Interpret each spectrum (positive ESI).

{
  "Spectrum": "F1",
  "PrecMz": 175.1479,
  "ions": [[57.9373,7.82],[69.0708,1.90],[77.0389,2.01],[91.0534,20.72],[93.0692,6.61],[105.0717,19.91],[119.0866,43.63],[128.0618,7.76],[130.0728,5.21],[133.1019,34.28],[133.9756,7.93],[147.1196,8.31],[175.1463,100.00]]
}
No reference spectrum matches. No confident formula. Mass differences fit C3H6 to 133.1019, C4H8 to 119.0866. By mass alone: 133.1019 C10H13+, 93.0692 C7H9+. Observed at 161 s.

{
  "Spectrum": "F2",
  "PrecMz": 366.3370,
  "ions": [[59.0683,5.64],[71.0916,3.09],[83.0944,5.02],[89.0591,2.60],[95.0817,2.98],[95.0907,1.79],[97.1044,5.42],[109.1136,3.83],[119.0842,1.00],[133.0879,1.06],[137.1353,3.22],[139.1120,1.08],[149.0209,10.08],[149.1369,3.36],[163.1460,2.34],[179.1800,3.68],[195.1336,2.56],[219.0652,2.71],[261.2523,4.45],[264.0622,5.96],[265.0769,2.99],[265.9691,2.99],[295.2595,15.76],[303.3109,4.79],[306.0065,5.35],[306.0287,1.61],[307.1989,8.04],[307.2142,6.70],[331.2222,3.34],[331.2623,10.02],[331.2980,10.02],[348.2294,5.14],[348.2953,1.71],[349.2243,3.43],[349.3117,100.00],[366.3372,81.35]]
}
Tentative composition C23H44NO2+. Observed at 162 s.

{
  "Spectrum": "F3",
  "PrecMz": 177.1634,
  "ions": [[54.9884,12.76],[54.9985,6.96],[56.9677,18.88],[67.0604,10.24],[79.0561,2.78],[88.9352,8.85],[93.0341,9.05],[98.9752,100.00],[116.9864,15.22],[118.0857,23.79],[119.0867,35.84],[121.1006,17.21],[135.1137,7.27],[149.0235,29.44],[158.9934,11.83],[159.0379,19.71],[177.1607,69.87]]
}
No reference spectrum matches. No confident formula. Mass differences fit C4H8 to 121.1006. By mass alone: 121.1006 C9H13+. Observed at 164 s.

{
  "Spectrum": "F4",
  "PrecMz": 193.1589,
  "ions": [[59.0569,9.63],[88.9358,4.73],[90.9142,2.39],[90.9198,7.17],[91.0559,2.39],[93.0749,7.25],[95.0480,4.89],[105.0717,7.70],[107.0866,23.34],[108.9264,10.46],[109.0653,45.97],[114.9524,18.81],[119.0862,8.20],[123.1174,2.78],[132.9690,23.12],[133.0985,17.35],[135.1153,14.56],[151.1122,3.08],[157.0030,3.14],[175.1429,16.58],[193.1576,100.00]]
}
Assigned ions: 119.0862 C9H11+, 109.0653 C7H9O+, 107.0866 C8H11+. Composition C13H21O+; not identified further. Observed at 164 s.

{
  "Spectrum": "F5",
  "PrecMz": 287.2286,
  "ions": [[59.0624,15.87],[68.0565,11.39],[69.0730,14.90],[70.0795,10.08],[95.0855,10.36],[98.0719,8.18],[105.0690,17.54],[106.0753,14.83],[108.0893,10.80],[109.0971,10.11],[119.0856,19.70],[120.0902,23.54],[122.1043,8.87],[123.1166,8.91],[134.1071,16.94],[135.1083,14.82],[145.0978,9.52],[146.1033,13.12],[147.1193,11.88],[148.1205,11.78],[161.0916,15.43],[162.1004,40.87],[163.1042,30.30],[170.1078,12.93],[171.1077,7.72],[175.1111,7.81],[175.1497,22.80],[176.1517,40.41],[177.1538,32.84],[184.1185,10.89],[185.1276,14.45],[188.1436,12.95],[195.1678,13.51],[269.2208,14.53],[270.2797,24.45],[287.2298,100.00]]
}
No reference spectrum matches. No confident formula. Observed at 165 s.

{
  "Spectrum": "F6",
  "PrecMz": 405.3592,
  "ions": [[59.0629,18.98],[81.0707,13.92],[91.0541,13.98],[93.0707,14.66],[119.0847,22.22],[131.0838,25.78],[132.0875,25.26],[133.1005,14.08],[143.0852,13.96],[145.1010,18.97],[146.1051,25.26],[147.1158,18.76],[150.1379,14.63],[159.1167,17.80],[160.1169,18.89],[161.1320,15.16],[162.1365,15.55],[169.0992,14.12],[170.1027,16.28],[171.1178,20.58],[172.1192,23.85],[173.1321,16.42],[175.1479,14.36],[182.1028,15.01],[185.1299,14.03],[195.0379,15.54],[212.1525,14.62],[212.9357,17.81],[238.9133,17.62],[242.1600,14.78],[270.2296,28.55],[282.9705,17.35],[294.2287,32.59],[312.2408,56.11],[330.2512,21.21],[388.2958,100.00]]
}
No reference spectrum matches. No confident formula. By mass alone: 173.1321 C13H17+, 172.1192 C6H14N5O+, 171.1178 C13H15+, 161.1320 C12H17+, 159.1167 C12H15+, 145.1010 C11H13+, 93.0707 C7H9+, 91.0541 C7H7+. Observed at 175 s.

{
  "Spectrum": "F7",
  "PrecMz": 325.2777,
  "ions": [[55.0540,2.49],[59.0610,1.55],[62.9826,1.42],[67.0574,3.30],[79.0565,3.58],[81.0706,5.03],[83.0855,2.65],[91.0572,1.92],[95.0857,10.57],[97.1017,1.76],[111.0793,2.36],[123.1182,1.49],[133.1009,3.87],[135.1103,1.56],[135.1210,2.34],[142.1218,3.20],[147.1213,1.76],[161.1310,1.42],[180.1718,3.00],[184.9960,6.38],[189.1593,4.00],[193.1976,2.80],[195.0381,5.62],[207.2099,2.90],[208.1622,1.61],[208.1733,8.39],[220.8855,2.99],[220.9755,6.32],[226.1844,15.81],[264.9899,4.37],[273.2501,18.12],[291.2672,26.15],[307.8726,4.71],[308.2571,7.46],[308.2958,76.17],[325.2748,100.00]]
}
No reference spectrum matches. No confident formula. By mass alone: 95.0857 C7H11+, 81.0706 C6H9+. Observed at 177 s.

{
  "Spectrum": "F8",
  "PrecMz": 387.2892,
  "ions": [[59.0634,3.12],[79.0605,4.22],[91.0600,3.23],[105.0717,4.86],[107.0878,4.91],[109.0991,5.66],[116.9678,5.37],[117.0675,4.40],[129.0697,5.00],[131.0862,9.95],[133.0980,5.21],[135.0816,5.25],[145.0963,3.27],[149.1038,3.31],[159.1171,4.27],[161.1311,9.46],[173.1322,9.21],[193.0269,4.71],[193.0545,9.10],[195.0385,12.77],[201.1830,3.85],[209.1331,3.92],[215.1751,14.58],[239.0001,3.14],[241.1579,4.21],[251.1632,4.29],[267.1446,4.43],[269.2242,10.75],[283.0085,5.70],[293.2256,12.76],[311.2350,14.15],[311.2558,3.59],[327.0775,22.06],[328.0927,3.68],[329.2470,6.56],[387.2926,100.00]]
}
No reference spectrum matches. No confident formula. By mass alone: 173.1322 C13H17+, 159.1171 C12H15+, 131.0862 C10H11+, 129.0697 C10H9+. Observed at 177 s.

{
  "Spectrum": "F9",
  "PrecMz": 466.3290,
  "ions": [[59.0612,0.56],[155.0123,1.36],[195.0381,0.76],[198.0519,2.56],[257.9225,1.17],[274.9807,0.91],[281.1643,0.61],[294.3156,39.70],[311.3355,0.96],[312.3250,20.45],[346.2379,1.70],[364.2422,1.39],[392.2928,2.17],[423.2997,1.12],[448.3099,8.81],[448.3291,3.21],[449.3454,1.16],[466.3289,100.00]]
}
Fragment formulas: 392.2928 C20H43NO4P+, 312.3250 C20H42NO+, 294.3156 C20H40N+, 198.0519 C5H13NO5P+. Ion C23H49NO6P+, likely [M+H]+ of C23H48NO6P; structure open. Class: Glycerophospholipids. Observed at 178 s.
Candidates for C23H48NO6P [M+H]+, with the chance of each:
- CCCCCCCCC=CCCCCCCCCNCCOP(=O)(O)OCC(O)CO (in silico): 12%
- CCCCCCCCC=CCCCCCCCCC(CN)OP(=O)(O)OCC(O)CO: 5%
- something else: 83%

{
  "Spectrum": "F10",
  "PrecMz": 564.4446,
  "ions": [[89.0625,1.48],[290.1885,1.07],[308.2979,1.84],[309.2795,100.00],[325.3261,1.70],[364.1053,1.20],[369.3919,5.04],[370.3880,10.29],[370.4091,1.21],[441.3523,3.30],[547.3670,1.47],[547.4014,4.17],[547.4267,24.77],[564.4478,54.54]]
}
[M+NH4]+ of C30H58O8; a weak lead is CCCCCCCCC=CCCCCCCCC(=O)OCCOCCOCCOCCOCCOCCO or something close to it. This scan alone may not settle the call. Observed at 186 s.
Candidates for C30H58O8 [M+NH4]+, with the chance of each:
- CCCCCCCCC=CCCCCCCCC(=O)OCCOCCOCCOCCOCCOCCO: 66%
- something else: 34%

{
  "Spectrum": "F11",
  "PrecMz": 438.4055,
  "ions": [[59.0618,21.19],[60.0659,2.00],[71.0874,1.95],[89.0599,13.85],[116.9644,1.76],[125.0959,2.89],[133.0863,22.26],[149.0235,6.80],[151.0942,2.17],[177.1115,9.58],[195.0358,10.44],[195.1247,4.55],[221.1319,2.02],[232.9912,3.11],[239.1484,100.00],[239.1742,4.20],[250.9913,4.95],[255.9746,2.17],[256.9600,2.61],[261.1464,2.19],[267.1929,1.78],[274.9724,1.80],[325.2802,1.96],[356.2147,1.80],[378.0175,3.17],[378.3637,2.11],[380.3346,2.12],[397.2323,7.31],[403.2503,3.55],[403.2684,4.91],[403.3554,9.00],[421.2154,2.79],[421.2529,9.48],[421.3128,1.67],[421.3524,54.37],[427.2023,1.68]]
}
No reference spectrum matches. No confident formula. By mass alone: 133.0863 C6H13O3+, 89.0599 C4H9O2+. Often a marker: 133.0863 (polyethylene glycol unit); isomers are possible. Observed at 191 s.

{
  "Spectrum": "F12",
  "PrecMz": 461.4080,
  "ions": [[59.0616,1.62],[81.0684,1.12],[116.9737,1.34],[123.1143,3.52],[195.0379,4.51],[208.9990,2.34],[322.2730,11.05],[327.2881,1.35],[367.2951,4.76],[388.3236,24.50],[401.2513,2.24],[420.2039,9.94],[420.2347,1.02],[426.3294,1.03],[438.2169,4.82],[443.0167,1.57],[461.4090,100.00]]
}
Tentative composition C29H53N2O2+. This scan alone may not settle the call. Observed at 194 s.

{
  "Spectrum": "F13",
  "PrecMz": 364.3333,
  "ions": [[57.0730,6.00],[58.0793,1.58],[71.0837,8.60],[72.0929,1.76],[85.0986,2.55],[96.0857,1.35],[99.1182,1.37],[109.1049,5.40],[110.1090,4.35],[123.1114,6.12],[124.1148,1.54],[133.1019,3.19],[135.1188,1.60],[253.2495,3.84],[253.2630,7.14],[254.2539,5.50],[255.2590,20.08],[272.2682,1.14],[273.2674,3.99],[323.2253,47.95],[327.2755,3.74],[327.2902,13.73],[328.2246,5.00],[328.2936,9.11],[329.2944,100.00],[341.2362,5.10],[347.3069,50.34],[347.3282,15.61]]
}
Tentative composition C20H47NO2P+. Another ion of the same compound would help confirm this. Observed at 197 s.

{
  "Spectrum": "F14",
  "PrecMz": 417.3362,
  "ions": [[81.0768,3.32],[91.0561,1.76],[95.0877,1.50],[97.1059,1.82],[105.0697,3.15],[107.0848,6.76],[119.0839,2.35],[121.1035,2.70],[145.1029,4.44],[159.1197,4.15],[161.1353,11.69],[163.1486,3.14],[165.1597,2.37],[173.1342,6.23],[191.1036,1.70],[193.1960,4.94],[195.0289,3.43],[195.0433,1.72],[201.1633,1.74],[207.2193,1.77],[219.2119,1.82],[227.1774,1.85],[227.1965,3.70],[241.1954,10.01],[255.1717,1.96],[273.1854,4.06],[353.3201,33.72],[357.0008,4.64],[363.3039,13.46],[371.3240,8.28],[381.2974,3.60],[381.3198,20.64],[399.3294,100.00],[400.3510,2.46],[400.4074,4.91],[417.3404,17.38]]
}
Tentative composition C27H45O3+. Another ion of the same compound would help confirm this. Observed at 198 s.

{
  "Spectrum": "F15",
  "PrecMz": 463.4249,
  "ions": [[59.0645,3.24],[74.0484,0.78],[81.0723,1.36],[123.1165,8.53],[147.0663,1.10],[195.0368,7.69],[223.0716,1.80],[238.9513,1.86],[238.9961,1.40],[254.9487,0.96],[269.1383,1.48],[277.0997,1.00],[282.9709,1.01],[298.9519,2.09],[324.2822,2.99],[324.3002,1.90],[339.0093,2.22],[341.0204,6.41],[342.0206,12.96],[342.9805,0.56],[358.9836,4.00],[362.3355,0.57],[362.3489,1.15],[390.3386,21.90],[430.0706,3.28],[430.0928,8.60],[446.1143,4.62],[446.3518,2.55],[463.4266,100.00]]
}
Tentative composition C29H55N2O2+. Observed at 206 s.

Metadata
Organism: Mus musculus
Run details: genotype: db/m control; material: Retina; method: positive ion mode; health: control
Data set: Metabolomics Workbench ST000667 - GNPS - Diabetic Microvascular Plasma/Tissue Comparison
